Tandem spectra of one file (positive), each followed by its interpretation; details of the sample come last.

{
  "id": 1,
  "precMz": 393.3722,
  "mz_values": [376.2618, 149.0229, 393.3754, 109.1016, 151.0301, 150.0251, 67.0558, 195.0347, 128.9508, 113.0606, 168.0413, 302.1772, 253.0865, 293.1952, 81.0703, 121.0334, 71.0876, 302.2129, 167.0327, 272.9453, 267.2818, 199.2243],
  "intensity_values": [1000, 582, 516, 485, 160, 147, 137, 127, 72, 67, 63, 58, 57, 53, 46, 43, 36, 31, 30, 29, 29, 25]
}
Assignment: By mass alone: 113.0606 C6H9O2+, 109.1016 C8H13+. Formula: undetermined. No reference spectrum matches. Retention time: 4.7 min.

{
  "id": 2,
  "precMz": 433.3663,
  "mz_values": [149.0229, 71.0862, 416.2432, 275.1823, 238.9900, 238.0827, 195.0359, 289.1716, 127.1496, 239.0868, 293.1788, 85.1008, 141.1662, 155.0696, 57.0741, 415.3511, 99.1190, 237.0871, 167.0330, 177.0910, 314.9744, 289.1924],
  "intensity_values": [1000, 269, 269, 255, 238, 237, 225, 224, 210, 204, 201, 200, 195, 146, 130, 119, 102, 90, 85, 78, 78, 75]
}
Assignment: Composition C28H49O3+; not identified further. Retention time: 5.1 min.

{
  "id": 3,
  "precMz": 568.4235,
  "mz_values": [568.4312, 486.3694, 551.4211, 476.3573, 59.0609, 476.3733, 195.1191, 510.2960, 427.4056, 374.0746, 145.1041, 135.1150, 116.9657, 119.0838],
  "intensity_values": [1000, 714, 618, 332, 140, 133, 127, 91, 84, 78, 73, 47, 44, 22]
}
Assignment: Precursor loses C2H8NO4P to 427.4056. By mass alone: 59.0609 C2H7N2+. Formula: undetermined. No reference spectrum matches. Retention time: 5.1 min.

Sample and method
Source: Homo sapiens
Clinical group: bipolar disorder (type I)
Material: fasted plasma
Method: positive mode QTOF
Dataset: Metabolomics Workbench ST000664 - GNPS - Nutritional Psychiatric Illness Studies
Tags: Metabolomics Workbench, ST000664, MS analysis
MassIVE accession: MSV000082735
